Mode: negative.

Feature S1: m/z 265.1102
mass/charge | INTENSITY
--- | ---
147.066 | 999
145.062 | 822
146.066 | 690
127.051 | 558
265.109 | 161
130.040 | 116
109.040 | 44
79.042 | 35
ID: Fragments with one fitting formula: 147.066 C6H11O4-.

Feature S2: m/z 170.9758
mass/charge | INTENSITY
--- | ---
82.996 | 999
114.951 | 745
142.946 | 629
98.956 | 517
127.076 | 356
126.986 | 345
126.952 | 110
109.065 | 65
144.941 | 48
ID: Ion C6H3O4S-, likely [M-H]- of C6H4O4S; structure open. Much of the strong signal is not assigned to this ion.

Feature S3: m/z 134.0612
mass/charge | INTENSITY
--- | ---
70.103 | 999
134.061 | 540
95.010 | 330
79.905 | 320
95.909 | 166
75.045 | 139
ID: Tentative composition C8H8NO-. Much of the strong signal is not assigned to this ion.

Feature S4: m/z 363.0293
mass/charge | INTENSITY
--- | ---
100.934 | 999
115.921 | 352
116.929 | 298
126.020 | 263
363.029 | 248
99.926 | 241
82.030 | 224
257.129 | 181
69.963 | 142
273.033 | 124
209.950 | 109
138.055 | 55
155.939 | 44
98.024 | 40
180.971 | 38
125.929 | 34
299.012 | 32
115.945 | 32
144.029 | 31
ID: Reads as inorganic or metal-containing ion. (p = 0.65).

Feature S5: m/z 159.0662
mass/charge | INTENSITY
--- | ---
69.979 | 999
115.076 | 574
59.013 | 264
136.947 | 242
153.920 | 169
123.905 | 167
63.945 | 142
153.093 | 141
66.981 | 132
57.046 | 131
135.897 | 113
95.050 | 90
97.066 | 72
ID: Ion C7H11O4-, likely [M-H]- of C7H12O4; structure open. Much of the strong signal is not assigned to this ion.

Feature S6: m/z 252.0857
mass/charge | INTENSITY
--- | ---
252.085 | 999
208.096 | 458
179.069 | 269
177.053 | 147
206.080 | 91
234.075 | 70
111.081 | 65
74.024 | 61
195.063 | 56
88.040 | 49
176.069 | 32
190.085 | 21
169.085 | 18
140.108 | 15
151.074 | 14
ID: Mass differences fit H2O to 234.075, CO2 to 208.096, CH2O2 to 206.080, C2H5NO2 to 177.053. Fragments with one fitting formula: 111.081 C7H11O-, 88.040 C3H6NO2-, 74.024 C2H4NO2-. Ranked ion formulas (unconfirmed): C10H13F3NO3- (score 0.43, explains 91%).

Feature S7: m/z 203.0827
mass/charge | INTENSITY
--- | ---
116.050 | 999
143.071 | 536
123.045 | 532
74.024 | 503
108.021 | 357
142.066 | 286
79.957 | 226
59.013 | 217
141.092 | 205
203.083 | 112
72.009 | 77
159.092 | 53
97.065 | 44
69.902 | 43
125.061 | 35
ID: Tentatively Tryptophan, NC(Cc1c[nH]c2ccccc12)C(=O)O (C11H12N2O2, [M-H]-). (p = 0.60).
Ranked candidates for C11H12N2O2 [M-H]-: Tryptophan, NC(Cc1c[nH]c2ccccc12)C(=O)O 60%; other 40%
Peak assignments: 59.013 = C2H3O2-; 72.009 = C2H2NO2-; 74.024 = C2H4NO2-; 108.021 = C6H4O2-•; 116.050 = C8H6N-; 123.045 = C7H7O2-; 142.066 = C10H8N-; 203.083 = C11H11N2O2- (precursor)

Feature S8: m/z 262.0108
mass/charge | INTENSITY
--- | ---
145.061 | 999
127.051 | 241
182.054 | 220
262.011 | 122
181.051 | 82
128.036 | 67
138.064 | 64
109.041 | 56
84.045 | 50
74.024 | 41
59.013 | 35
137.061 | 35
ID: Mass differences fit SO3 to 182.054. Fragments with one fitting formula: 128.036 C5H6NO3-, 84.045 C4H6NO-.

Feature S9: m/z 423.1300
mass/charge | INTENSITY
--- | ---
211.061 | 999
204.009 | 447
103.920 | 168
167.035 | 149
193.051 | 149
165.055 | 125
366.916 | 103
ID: Tentative composition C20H23O10-. (p = 0.68).
Peak assignments: 165.055 = C9H9O3-; 167.035 = C8H7O4-; 193.051 = C10H9O4-; 211.061 = C10H11O5-

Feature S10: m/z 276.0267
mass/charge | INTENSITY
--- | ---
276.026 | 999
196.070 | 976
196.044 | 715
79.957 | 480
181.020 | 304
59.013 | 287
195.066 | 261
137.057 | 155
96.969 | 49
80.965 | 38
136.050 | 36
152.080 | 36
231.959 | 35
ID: Mass differences fit SO3 to 196.070. Fragments with one fitting formula: 59.013 C2H3O2-.

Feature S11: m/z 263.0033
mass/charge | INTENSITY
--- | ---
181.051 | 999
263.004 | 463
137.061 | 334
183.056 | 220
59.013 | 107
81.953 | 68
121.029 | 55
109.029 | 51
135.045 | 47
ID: Fragments with one fitting formula: 109.029 C6H5O2-, 59.013 C2H3O2-.

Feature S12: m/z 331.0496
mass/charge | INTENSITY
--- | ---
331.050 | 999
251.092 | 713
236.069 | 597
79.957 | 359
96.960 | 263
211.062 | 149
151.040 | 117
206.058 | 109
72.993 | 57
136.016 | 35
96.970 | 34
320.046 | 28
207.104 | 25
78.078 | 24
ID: Ion C13H15O8S-, likely [M-H]- of C13H16O8S; structure open. (p = 0.84).
Peak assignments: 72.993 = C2HO3-; 96.960 = HO4S-; 151.040 = C8H7O3-; 206.058 = C11H10O4-•; 211.062 = C10H11O5-; 236.069 = C12H12O5-•; 251.092 = C13H15O5-; 331.050 = C13H15O8S- (precursor)

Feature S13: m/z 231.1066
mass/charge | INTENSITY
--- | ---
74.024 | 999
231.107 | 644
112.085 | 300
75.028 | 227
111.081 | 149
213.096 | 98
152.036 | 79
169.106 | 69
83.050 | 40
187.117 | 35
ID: Fragments with one fitting formula: 111.081 C7H11O-, 74.024 C2H4NO2-.

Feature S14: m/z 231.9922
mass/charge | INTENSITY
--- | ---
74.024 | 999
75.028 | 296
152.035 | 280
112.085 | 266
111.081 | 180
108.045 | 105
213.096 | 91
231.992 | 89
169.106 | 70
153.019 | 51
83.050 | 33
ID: Mass differences fit SO3 to 152.035. Ranked ion formulas (unconfirmed): C7H6NO6S- (score 0.67, explains 44%). The first would be C7H7NO6S as [M-H]-. Assuming C7H6NO6S-: assigned ions: 153.019 C7H5O4-, 152.035 C7H6NO3-, 108.045 C6H6NO-.

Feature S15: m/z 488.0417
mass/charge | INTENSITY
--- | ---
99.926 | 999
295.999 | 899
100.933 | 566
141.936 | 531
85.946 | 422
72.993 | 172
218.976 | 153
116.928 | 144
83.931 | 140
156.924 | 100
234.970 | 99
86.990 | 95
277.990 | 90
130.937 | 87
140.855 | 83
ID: Reads as inorganic or metal-containing ion. (p = 0.65).

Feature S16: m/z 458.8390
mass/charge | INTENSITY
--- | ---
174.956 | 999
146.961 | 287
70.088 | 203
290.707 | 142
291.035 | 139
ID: Reads as inorganic or metal-containing ion. (p = 0.65).
